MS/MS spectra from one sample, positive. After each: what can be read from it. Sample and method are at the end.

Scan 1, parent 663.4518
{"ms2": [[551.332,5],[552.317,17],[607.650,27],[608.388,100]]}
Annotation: Composition C42H64O4P+; not identified further. A better scan would help confirm this. Much of the strong signal is not assigned to this ion. It comes off at 21.2 min.

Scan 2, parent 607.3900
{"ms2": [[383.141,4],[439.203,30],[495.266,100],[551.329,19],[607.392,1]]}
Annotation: Ion C38H56O4P+, likely [M+H]+ of C38H55O4P; structure open. Class: Organic phosphoric acids and derivatives. It comes off at 21.3 min.
Chance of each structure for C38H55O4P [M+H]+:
  CC(C)(C)c1ccc(OP(=O)(Oc2ccc(C(C)(C)C)cc2C(C)(C)C)Oc2ccc(C(C)(C)C)cc2C(C)(C)C)cc1 (in silico), p=0.16
  (2-tert-butylphenyl) bis(2,4-ditert-butylphenyl) phosphate, CC(C)(C)c1ccc(OP(=O)(Oc2ccccc2C(C)(C)C)Oc2ccc(C(C)(C)C)cc2C(C)(C)C)c(C(C)(C)C)c1, p=0.04
  none of these, p=0.80
Peaks:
  439.203 C26H32O4P+
  495.266 C30H40O4P+
  551.329 C34H48O4P+ (loss of C4H8)
  607.392 C38H56O4P+ precursor

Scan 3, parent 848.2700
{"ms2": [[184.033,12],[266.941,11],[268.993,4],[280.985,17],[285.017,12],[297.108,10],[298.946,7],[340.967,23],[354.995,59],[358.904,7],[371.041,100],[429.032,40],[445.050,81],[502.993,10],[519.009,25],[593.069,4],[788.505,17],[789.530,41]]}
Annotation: Likely siloxane background ion. A better scan would help confirm this. It comes off at 21.3 min.

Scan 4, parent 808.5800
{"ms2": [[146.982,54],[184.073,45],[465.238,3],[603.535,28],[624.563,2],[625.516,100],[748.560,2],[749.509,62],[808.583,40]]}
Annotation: Tentative composition C44H84NNaO8P+. Class: Glycerophospholipids. It comes off at 21.4 min.
Peaks:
  146.982 C2H5NaO4P+
  749.509 C41H75NaO8P+ (loss of C3H9N)
  808.583 C44H84NNaO8P+ precursor

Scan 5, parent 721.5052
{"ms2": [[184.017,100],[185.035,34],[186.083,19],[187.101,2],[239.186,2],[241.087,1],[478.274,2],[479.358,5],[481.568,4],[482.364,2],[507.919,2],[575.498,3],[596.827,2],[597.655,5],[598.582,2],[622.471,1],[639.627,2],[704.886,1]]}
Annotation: Tentative composition C38H73O12+. A better scan would help confirm this. Much of the strong signal is not assigned to this ion. It comes off at 21.4 min.

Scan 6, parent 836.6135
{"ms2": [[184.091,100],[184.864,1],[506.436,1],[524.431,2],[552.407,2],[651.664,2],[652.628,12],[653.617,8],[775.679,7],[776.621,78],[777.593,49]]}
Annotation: Tentative composition C48H87NO8P+. A better scan would help confirm this. Much of the strong signal is not assigned to this ion. It comes off at 21.4 min.

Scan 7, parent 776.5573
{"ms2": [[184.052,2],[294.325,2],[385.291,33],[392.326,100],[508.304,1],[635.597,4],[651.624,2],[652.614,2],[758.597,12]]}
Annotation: Tentative composition C45H79NO7P+. Class: Glycerophospholipids. A better scan would help confirm this. It comes off at 21.6 min.
Peaks:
  392.326 C25H44O3+•

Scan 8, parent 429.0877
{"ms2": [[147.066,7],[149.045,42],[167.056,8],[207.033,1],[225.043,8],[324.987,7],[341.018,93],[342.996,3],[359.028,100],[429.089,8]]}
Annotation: Likely siloxane background ion. It comes off at 21.8 min.

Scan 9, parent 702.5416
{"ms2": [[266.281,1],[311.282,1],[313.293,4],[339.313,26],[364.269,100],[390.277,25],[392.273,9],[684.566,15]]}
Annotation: Composition C39H77NO7P+; not identified further. A better scan would help confirm this. It comes off at 21.9 min.

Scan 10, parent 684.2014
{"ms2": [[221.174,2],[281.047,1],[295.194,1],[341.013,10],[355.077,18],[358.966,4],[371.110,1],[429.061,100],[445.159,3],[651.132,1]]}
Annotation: Likely siloxane background ion. A better scan would help confirm this. It comes off at 21.9 min.

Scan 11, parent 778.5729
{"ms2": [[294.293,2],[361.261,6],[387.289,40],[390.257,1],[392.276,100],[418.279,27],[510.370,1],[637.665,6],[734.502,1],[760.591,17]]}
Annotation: Tentative composition C45H81NO7P+. It comes off at 22.0 min.

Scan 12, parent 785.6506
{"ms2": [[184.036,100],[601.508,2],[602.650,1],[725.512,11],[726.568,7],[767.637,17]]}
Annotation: Ion C45H90N2O6P+, likely [M+H]+ of C45H89N2O6P; structure open. A better scan would help confirm this. It comes off at 22.1 min.
Peaks:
  184.036 C4H11NO5P+

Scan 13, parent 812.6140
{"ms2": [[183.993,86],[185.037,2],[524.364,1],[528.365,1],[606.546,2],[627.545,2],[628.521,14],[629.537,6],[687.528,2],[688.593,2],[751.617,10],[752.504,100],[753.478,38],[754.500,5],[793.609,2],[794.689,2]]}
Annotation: Tentative composition C46H87NO8P+. A better scan would help confirm this. Much of the strong signal is not assigned to this ion. It comes off at 22.1 min.

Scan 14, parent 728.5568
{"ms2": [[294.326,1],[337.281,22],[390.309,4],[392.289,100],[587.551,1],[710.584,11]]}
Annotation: Composition C41H79NO7P+; not identified further. It comes off at 22.1 min.

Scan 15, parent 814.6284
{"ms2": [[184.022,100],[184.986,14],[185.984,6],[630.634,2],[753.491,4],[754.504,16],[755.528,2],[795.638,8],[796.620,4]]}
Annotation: Composition C46H89NO8P+; not identified further. A better scan would help confirm this. It comes off at 22.2 min.

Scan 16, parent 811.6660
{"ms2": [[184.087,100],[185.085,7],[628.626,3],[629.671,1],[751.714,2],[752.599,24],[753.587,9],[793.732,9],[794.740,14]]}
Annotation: Tentative composition C47H92N2O6P+. A better scan would help confirm this. It comes off at 22.2 min.

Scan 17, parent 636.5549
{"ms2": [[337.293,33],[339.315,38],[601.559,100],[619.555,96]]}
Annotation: Composition C39H74NO5+; not identified further. A better scan would help confirm this. It comes off at 22.5 min.

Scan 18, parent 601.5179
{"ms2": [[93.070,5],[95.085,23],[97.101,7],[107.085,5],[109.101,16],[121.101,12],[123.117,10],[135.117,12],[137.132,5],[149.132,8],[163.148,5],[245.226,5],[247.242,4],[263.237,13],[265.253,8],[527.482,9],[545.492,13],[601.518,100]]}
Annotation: Tentative composition C39H69O4+. It comes off at 22.5 min.
Peaks:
  93.070 C7H9+
  95.085 C7H11+
  97.101 C7H13+
  107.085 C8H11+
  109.101 C8H13+
  121.101 C9H13+
  123.117 C9H15+
  135.117 C10H15+
  137.132 C10H17+
  149.132 C11H17+
  163.148 C12H19+
  245.226 C18H29+
  247.242 C18H31+
  263.237 C18H31O+
  265.253 C18H33O+
  527.482 C36H63O2+ (loss of C3H6O2)
  545.492 C36H65O3+ (loss of C3H4O)
  601.518 C39H69O4+ precursor

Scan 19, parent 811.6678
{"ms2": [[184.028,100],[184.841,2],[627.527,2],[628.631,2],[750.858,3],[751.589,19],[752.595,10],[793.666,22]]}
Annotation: Tentatively the lipid SM 42:3;O2 (C47H91N2O6P, [M+H]+). A better scan would help confirm this. It comes off at 22.6 min.
Peaks:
  184.028 C8H9O3P+•
  751.589 C44H82NO6P+•
  752.595 C44H83NO6P+ (loss of C3H9N)

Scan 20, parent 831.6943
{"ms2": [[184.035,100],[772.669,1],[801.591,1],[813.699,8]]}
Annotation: Tentative composition C47H96N2O7P+. Another ion of the same compound would help confirm this. It comes off at 22.6 min.

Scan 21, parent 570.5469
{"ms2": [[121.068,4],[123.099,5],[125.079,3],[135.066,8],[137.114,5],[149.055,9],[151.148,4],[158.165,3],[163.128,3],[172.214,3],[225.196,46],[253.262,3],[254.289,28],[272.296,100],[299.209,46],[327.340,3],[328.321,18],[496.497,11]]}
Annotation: Tentative composition C35H72NO4+. A better scan would help confirm this. It comes off at 22.7 min.

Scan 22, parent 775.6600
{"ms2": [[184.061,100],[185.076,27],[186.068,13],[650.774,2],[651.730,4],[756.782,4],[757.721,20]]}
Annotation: Tentative composition C44H90N2O6P+. What was isolated is the M+2 isotope of that ion. It comes off at 22.8 min.

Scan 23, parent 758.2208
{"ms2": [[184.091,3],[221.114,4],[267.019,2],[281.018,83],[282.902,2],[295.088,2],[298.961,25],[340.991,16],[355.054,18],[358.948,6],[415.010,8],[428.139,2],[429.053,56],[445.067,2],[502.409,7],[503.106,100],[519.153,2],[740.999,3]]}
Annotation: Likely siloxane background ion. A better scan would help confirm this. It comes off at 22.9 min.

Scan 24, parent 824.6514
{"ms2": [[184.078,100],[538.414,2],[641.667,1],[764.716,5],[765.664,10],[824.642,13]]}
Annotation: Tentative composition C48H91NO7P+. Much of the strong signal is not assigned to this ion. It comes off at 23.1 min.

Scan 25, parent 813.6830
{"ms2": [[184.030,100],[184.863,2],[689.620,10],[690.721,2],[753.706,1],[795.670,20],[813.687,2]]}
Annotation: Tentative composition C47H94N2O6P+. A better scan would help confirm this. It comes off at 23.1 min.

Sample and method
Mass spectrometer: LTQ Velos ETD
This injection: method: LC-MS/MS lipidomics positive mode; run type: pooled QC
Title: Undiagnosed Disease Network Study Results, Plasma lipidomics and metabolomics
